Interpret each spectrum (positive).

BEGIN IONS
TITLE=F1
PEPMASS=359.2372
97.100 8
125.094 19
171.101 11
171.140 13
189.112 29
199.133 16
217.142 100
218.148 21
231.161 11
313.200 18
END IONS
Losses from the precursor: C2H6O to 313.200. Low-mass fragments fit 97.100 C7H13+. Tentative formulas, best first: C19H35O6+, score 0.11. Observed at 348 s.

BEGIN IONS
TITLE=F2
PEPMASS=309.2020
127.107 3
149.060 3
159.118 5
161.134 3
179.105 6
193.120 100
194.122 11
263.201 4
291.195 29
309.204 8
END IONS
Best ion formula, uncertain: C18H29O4+. This scan alone may not settle the call. Much of the strong signal is not assigned to this ion. Observed at 349 s.

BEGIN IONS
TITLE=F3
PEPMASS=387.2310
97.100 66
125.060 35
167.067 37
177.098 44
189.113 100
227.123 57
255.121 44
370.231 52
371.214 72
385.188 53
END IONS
Best ion formula, uncertain: C20H35O7+. Another ion of the same compound would help confirm this. Observed at 256 s.

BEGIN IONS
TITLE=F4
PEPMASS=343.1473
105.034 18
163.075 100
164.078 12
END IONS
Tentatively Di(propylene glycol) dibenzoate, CC(COCC(C)OC(=O)c1ccccc1)OC(=O)c1ccccc1 (C20H22O5, [M+H]+). Likely class: Benzene and substituted derivatives. Observed at 365 s.
Chance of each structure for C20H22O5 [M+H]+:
- Di(propylene glycol) dibenzoate, CC(COCC(C)OC(=O)c1ccccc1)OC(=O)c1ccccc1 (0.61)
- 2-(2-benzoyloxypropoxy)propyl benzoate, CC(COC(=O)c1ccccc1)OCC(C)OC(=O)c1ccccc1 (0.11)
- 3-(3-benzoyloxypropoxy)propyl benzoate, O=C(OCCCOCCCOC(=O)c1ccccc1)c1ccccc1 (0.10)
- 2-(1-benzoyloxypropan-2-yloxy)propyl benzoate, CC(COC(=O)c1ccccc1)OC(C)COC(=O)c1ccccc1 (0.09)
- not listed (0.09)
Peak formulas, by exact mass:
- 105.034 C7H5O+
- 163.075 C10H11O2+

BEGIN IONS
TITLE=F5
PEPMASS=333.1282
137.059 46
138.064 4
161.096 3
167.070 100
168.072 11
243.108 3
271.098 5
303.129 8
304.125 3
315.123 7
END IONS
The ion at 167.070 would be the monomer if this is a proton-bound dimer. Observed at 216 s.

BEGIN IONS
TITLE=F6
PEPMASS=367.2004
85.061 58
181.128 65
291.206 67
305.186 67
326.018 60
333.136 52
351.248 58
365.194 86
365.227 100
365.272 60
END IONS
No annotation. Observed at 331 s.

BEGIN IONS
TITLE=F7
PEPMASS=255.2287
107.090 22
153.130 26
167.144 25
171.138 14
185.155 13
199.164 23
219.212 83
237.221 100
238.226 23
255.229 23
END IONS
Best ion formula, uncertain: C16H31O2+. Observed at 346 s.
Peak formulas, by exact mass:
- 167.144 C11H19O+ loss of C5H12O
- 171.138 C10H19O2+ loss of C6H12
- 185.155 C11H21O2+ loss of C5H10
- 219.212 C16H27+ loss of 2 H2O
- 237.221 C16H29O+ loss of H2O

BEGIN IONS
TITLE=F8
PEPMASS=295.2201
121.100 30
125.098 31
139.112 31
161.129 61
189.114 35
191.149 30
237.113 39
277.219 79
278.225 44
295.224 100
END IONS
Not annotated. Observed at 257 s.

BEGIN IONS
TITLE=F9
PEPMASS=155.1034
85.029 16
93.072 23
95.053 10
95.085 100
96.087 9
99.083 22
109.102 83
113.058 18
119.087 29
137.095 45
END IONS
C9H15O2+; most likely C9H14O2 as [M+H]+. No structure assigned. Observed at 220 s.
Chance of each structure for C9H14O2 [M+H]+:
- 5-pent-1-enyloxolan-2-one, CCCC=CC1CCC(=O)O1 (0.14)
- 5-(3-methylbut-1-enyl)oxolan-2-one, CC(C)C=CC1CCC(=O)O1 (0.04)
- not listed (0.82)
Peak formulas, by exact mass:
- 85.029 C4H5O2+ loss of C5H10
- 95.085 C7H11+ loss of C2H4O2
- 109.102 C8H13+ loss of CH2O2
- 119.087 C9H11+ loss of 2 H2O
- 137.095 C9H13O+ loss of H2O

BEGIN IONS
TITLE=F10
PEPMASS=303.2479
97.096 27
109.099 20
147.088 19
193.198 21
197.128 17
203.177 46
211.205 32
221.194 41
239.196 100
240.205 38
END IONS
Best ion formula, uncertain: C17H35O4+. This scan alone may not settle the call. Much of the strong signal is not assigned to this ion. Observed at 359 s.

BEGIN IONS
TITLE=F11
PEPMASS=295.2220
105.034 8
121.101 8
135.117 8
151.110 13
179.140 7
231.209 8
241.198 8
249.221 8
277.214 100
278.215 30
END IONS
C18H31O3+; most likely C18H30O3 as [M+H]+. No structure assigned. This scan alone may not settle the call. Observed at 368 s.
Peak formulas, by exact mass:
- 105.034 C7H5O+
- 121.101 C9H13+
- 135.117 C10H15+
- 249.221 C17H29O+ loss of CH2O2
- 277.214 C18H29O2+ loss of H2O

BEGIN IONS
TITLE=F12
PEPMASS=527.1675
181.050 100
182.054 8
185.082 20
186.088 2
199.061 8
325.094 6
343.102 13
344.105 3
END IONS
Tentatively COc1cc(C(=O)OCC2OC(Oc3cc(OC)c(OC)c(OC)c3)C(O)C(O)C2O)cc(OC)c1O or a related isomer (C24H30O13, [M+H]+). Likely class: Tannins. Observed at 206 s.
Chance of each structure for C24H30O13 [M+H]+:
- COc1cc(C(=O)OCC2OC(Oc3cc(OC)c(OC)c(OC)c3)C(O)C(O)C2O)cc(OC)c1O (0.12)
- COc1cc(OC)c(OC2OC(COC(=O)c3cc(OC)c(O)c(OC)c3)C(O)C(O)C2O)c(OC)c1 (in silico) (0.04)
- not listed (0.84)
Peak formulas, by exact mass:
- 181.050 C9H9O4+
- 185.082 C9H13O4+
- 199.061 C9H11O5+
- 325.094 C15H17O8+
- 343.102 C15H19O9+

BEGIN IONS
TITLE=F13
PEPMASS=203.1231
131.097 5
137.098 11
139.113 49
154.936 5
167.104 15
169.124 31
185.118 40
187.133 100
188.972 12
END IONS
Losses from the precursor: 2 H2O to 167.104. Observed at 221 s.

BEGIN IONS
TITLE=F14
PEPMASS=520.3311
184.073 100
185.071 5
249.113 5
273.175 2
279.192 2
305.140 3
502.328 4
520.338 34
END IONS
C26H51NO7P+; most likely C26H50NO7P as [M+H]+. No structure assigned. Likely class: Glycerophospholipids. Observed at 339 s.
Peak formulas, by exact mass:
- 184.073 C5H15NO4P+
- 249.113 C14H17O4+
- 502.328 C26H49NO6P+ loss of H2O
- 520.338 C26H51NO7P+ precursor

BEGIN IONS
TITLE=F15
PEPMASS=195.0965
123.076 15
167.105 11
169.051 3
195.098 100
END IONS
The ion is C9H16NaO3+. Another ion of the same compound would help confirm this. Observed at 232 s.

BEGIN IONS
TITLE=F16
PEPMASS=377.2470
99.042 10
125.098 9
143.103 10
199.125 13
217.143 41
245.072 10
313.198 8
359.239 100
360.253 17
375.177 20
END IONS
Losses from the precursor: H2O to 359.239. Low-mass fragments fit 125.098 C8H13O+. Observed at 249 s.

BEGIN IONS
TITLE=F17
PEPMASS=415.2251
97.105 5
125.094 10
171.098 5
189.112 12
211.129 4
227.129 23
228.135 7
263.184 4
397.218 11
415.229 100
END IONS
Losses from the precursor: H2O to 397.218. Observed at 265 s.

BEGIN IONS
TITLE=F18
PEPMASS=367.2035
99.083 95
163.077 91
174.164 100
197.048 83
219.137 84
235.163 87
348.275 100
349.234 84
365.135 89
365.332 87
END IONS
Losses from the precursor: C5H8O4 to 235.163. Observed at 333 s.

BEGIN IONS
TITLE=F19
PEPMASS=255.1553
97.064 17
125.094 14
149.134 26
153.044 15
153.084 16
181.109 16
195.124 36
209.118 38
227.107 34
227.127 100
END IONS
Losses from the precursor: C2H4 to 227.127. Low-mass fragments fit 149.134 C11H17+. Observed at 273 s.

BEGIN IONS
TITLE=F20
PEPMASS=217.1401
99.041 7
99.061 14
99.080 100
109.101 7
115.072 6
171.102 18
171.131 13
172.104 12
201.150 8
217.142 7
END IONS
C11H21O4+; most likely C11H20O4 as [M+H]+. No structure assigned. This scan alone may not settle the call. Observed at 255 s.
Chance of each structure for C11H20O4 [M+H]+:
- azelaic acid monoethyl ester, CCOC(=O)CCCCCCCC(=O)O (0.15)
- not listed (0.85)
Peak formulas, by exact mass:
- 99.080 C6H11O+
- 109.101 C8H13+
- 171.102 C9H15O3+ loss of C2H6O
- 217.142 C11H21O4+ precursor

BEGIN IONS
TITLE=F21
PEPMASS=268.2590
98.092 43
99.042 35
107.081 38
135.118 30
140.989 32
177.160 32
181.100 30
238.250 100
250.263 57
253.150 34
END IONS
Losses from the precursor: CH2O to 238.250. Observed at 315 s.

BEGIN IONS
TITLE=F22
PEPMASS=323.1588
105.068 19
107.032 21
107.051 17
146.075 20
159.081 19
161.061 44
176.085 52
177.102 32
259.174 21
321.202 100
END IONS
Best ion formula, uncertain: C19H24NaO3+. Another ion of the same compound would help confirm this. Observed at 321 s.

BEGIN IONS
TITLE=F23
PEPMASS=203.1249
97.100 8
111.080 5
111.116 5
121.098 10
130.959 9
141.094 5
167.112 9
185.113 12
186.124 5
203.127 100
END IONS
Best ion formula, uncertain: C10H19O4+. Observed at 220 s.

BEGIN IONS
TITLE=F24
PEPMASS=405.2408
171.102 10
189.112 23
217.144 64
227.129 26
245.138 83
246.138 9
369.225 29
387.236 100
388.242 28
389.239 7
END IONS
Best ion formula, uncertain: C20H37O8+. Observed at 256 s.
Peak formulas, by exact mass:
- 171.102 C9H15O3+
- 189.112 C9H17O4+
- 217.144 C11H21O4+
- 227.129 C12H19O4+
- 245.138 C12H21O5+
- 369.225 C20H33O6+ loss of 2 H2O
- 387.236 C20H35O7+ loss of H2O

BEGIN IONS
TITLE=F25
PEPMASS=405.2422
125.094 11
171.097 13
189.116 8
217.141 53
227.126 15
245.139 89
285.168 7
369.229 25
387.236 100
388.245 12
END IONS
Best ion formula, uncertain: C20H37O8+. Observed at 257 s.
Peak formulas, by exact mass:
- 227.126 C12H19O4+
- 245.139 C12H21O5+
- 285.168 C15H25O5+
- 369.229 C20H33O6+ loss of 2 H2O
- 387.236 C20H35O7+ loss of H2O

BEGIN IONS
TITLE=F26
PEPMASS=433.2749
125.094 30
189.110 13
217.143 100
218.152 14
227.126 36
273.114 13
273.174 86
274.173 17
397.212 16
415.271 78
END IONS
The ion at 217.143 would be the monomer if this is a proton-bound dimer. Losses from the precursor: H2O to 415.271. Observed at 309 s.

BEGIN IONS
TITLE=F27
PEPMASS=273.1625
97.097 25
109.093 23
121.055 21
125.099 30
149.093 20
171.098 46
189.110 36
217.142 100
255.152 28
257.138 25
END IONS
Unassigned. Observed at 244 s.

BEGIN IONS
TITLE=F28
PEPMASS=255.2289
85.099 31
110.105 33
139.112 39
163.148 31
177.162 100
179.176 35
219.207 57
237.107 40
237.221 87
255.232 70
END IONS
Best ion formula, uncertain: C16H31O2+. Much of the strong signal is not assigned to this ion. Observed at 348 s.

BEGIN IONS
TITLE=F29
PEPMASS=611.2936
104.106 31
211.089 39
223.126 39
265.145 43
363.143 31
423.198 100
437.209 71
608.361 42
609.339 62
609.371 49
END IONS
The ion is C29H48NaO12+. Another ion of the same compound would help confirm this. Observed at 309 s.

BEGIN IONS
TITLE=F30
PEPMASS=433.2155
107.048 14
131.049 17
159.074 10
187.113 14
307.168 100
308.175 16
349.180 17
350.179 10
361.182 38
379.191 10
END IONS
Tentative formulas, best first: C23H28F3N4O+, score 0.83. The first would be C23H27F3N4O as [M+H]+. If C23H28F3N4O+: main product ions: 308.175 C19H22N3O+, 307.168 C19H22F3+, 187.113 C13H15O+, 131.049 C9H7O+. Observed at 227 s.

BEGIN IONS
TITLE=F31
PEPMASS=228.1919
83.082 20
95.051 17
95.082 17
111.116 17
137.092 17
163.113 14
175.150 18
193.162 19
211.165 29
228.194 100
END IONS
The ion is C13H26NO2+. This scan alone may not settle the call. Observed at 272 s.

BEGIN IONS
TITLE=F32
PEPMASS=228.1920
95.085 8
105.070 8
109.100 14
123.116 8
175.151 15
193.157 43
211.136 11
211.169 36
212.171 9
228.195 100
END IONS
Best ion formula, uncertain: C13H26NO2+. Observed at 275 s.
Peak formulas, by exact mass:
- 95.085 C7H11+
- 105.070 C8H9+
- 109.100 C8H13+
- 123.116 C9H15+
- 193.157 C13H21O+ loss of H2O + NH3
- 211.169 C13H23O2+ loss of NH3
- 228.195 C13H26NO2+ precursor

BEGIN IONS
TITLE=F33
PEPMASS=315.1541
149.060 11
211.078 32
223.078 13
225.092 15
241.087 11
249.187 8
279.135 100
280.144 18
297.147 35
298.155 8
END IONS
Losses from the precursor: H2O to 297.147, 2 H2O to 279.135. Observed at 216 s.

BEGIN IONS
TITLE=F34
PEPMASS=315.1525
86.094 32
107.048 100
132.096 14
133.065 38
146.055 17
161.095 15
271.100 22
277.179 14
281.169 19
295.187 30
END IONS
Losses from the precursor: H2S to 281.169. Observed at 199 s.

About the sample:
Organism or sample type: Mus musculus
Mass spectrometer: maXis
Preparation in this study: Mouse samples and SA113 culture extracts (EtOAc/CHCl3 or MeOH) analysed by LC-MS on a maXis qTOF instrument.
This injection: group: G2
Title: Staphylococcus aureus SA113 - Mice atopic dermatitis experiments
